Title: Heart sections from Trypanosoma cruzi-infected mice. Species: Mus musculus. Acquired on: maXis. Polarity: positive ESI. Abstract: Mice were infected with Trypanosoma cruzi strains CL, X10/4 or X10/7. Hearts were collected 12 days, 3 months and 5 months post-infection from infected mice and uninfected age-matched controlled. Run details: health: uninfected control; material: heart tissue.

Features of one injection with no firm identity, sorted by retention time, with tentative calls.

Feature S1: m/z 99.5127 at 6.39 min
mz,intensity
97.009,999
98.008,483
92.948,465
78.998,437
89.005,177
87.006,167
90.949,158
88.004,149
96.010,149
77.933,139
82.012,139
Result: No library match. Formula: undetermined.

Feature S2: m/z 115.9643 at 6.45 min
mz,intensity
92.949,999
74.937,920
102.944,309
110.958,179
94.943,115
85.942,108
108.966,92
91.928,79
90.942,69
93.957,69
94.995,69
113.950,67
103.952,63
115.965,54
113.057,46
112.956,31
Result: Likely inorganic or metal-containing ion.

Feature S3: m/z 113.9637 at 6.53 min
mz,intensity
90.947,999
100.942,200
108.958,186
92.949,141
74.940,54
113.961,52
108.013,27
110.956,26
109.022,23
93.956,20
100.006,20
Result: Likely inorganic or metal-containing ion.

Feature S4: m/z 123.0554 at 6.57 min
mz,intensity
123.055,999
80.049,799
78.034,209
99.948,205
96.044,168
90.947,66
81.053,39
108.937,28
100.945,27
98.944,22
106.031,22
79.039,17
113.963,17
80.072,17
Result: [M+H]+ of C6H6N2O, probably Nicotinamide, NC(=O)c1cccnc1. Likely class: Pyridines and derivatives.
Ranked candidates for C6H6N2O [M+H]+: 0.84 Nicotinamide, NC(=O)c1cccnc1; 0.16 something else

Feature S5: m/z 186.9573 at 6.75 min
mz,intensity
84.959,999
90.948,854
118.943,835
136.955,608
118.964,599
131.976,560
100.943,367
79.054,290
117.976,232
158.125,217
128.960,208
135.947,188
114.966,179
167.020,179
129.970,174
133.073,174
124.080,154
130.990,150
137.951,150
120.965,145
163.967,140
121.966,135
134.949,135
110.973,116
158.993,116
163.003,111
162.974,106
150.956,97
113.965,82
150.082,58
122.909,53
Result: Likely inorganic or metal-containing ion. This scan alone may not settle the call.

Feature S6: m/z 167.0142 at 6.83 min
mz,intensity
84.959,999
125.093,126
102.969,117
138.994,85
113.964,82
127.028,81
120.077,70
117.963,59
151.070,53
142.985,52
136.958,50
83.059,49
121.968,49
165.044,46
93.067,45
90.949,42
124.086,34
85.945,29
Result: Likely calcium adduct ion: CaC5H7N2O2+. This scan alone may not settle the call.

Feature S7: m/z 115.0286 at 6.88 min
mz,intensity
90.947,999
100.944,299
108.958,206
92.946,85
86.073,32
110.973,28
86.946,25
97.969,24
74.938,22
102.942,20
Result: Likely inorganic or metal-containing ion.

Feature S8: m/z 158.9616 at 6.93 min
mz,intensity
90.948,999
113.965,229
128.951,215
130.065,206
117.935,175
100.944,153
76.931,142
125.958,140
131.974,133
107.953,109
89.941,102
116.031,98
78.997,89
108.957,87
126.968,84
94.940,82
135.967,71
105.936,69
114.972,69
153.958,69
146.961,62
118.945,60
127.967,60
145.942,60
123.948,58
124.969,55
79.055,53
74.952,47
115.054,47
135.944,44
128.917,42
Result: Likely inorganic or metal-containing ion. This scan alone may not settle the call.

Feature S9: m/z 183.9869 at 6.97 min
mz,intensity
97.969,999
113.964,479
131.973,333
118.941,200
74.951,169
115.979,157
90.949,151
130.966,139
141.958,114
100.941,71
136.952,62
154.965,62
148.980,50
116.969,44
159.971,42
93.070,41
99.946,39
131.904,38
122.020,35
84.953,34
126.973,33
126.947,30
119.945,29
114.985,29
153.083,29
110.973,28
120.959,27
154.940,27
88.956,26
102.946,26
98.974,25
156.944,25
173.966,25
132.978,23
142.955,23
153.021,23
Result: Likely inorganic or metal-containing ion.

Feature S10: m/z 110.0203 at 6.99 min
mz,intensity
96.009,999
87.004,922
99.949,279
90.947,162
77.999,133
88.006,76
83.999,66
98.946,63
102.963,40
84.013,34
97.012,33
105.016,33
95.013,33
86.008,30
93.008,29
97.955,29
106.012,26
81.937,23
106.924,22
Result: Likely magnesium adduct ion: MgC2H4N3O+. This scan alone may not settle the call.

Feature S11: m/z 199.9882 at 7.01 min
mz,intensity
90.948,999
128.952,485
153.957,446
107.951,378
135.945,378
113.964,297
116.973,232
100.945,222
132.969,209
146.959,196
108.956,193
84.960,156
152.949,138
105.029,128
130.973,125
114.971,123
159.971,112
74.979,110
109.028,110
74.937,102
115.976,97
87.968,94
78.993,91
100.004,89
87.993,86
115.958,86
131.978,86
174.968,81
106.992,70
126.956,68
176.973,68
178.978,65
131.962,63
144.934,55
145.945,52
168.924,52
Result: Likely inorganic or metal-containing ion. This scan alone may not settle the call.
